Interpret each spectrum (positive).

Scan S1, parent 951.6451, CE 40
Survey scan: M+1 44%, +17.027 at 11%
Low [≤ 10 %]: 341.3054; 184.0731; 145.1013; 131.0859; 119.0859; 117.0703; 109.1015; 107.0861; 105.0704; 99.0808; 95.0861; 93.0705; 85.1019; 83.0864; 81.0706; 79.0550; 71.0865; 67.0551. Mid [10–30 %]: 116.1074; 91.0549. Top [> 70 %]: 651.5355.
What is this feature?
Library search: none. No confident formula. Low-mass fragments fit 116.1074 C6H14NO+, 95.0861 C7H11+, 91.0549 C7H7+, 81.0706 C6H9+, 79.0550 C6H7+, 67.0551 C5H7+. RT 366 s.

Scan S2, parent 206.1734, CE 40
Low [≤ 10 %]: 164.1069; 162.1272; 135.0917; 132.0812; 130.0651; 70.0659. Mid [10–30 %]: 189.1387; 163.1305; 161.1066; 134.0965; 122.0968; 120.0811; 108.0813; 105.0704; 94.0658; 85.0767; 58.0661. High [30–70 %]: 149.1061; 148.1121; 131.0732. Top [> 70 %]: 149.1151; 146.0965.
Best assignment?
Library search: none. No confident formula. The spectrum may be mixed. RT 367 s.

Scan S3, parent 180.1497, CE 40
Low [≤ 10 %]: 165.0982; 138.1026 [C7H12N3+ (C3H6 lost)]; 135.0916; 82.0659 [C5H8N+ (C5H10N2 lost)]; 56.0505 [C3H6N+ (C7H12N2 lost)]. Mid [10–30 %]: 163.1228; 137.1075 [C8H13N2+ (C2H5N lost)]; 134.0966; 122.0968; 120.0812; 111.0922 [C6H11N2+ (C4H7N lost)]; 110.0969 [C7H12N+ (C3H6N2 lost)]; 108.0813 [C7H10N+ (C3H8N2 lost)]; 96.0814 [C6H10N+ (C4H8N2 lost)]; 94.0658 [C6H8N+ (C4H10N2 lost)]; 84.0815 [C5H10N+ (C5H8N2 lost)]; 58.0661 [C3H8N+ (C7H10N2 lost)]. High [30–70 %]: 151.1231 [C9H15N2+ (CH3N lost)]; 138.0918; 123.0921 [C7H11N2+ (C3H7N lost)]; 70.0660 [C4H8N+ (C6H10N2 lost)]. Top [> 70 %]: 180.1501 [C10H18N3+ precursor].
Best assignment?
Composition C10H18N3+; not identified further. The spectrum may be mixed. RT 367 s.

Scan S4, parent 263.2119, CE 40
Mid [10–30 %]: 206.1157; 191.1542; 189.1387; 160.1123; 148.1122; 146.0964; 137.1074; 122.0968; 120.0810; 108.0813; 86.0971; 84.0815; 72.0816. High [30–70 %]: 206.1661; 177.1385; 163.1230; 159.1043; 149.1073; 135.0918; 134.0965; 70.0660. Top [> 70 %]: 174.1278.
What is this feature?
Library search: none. No confident formula. Low-mass fragments fit 108.0813 C7H10N+, 86.0971 C5H12N+, 84.0815 C5H10N+, 72.0816 C4H10N+, 70.0660 C4H8N+. Commonly read as 86.0971 (leucine or isoleucine immonium), 84.0815 (lysine or pipecolate immonium), 70.0660 (proline immonium), though other structures fit. The spectrum may be mixed. RT 367 s.

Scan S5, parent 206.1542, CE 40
Low [≤ 10 %]: 164.1064; 162.1278 [C11H16N+ (C2H4O lost)]; 135.0917; 132.0810 [C9H10N+ (C4H10O lost)]; 130.0653; 94.0658 [C6H8N+ (C7H12O lost)]; 70.0661 [C4H8N+ (C9H12O lost)]. Mid [10–30 %]: 189.1387; 163.1328; 161.1065; 134.0966; 122.0968; 120.0811; 108.0813 [C7H10N+ (C6H10O lost)]; 105.0705 [C8H9+ (C5H11NO lost)]; 85.0767; 58.0661 [C3H8N+ (C10H12O lost)]. High [30–70 %]: 149.1062; 148.1122 [C10H14N+ (C3H6O lost)]; 146.0965 [C10H12N+ (C3H8O lost)]; 131.0733 [C9H9N+•]. Top [> 70 %]: 149.1152.
Which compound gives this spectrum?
C13H20NO+; most likely C13H19NO as [M+H]+. No structure assigned. The spectrum may be mixed. RT 368 s.
Ranked candidates for C13H19NO [M+H]+: 41% CC(=O)CC(C)NCCc1ccccc1; 59% other

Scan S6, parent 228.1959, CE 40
Low [≤ 10 %]: 154.1227 [C9H16NO+ (C4H10O lost)]; 127.0867; 98.0970 [C6H12N+ (C7H14O2 lost)]; 72.0816 [C4H10N+ (C9H16O2 lost)]; 71.0500 [C4H7O+ (C9H19NO lost)]. Mid [10–30 %]: 198.1601; 168.1371; 167.1180; 155.1179; 128.1073 [C7H14NO+ (C6H12O lost)]; 125.0712; 113.0714; 112.0762 [C6H10NO+ (C7H16O lost)]; 85.0767; 84.0815 [C5H10N+ (C8H16O2 lost)]; 70.0660 [C4H8N+ (C9H18O2 lost)]; 59.0613; 59.0501 [C3H7O+ (C10H19NO lost)]. High [30–70 %]: 228.1953 [C13H26NO2+ precursor]; 168.1127; 74.0609 [C3H8NO+ (C10H18O lost)]. Top [> 70 %]: 58.0661 [C3H8N+ (C10H18O2 lost)].
Annotation?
Best ion formula, uncertain: C13H26NO2+. The spectrum may be mixed. RT 368 s.

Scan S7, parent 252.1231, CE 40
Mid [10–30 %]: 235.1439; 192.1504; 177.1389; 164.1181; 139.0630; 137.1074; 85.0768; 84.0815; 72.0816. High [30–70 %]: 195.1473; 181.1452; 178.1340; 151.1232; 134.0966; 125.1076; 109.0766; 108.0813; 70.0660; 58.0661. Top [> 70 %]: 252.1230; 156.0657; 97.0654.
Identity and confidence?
Best ion formula, uncertain: C13H18NO4+. This spectrum alone may not be enough to confirm it. The spectrum may be mixed. RT 368 s.

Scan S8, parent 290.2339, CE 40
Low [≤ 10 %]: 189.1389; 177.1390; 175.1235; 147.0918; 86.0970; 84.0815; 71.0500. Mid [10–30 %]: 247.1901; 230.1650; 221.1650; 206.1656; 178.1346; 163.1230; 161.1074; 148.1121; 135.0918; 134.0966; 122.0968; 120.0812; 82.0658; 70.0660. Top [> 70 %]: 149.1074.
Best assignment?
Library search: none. No confident formula. Low-mass fragments fit 86.0970 C5H12N+, 84.0815 C5H10N+, 82.0658 C5H8N+, 71.0500 C4H7O+, 70.0660 C4H8N+. Commonly read as 70.0660 (proline immonium), though other structures fit. The spectrum may be mixed. RT 368 s.

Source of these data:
Organism or sample type: Mus musculus
Mass spectrometer: Thermo Q Exactive Plus Orbitrap
Treatment: transverse aortic constriction
Genotype: Fgf21 floxed control (wild type)
Material: heart
Time: 8 weeks post-surgery
Method: positive ion mode, reversed phase C18
This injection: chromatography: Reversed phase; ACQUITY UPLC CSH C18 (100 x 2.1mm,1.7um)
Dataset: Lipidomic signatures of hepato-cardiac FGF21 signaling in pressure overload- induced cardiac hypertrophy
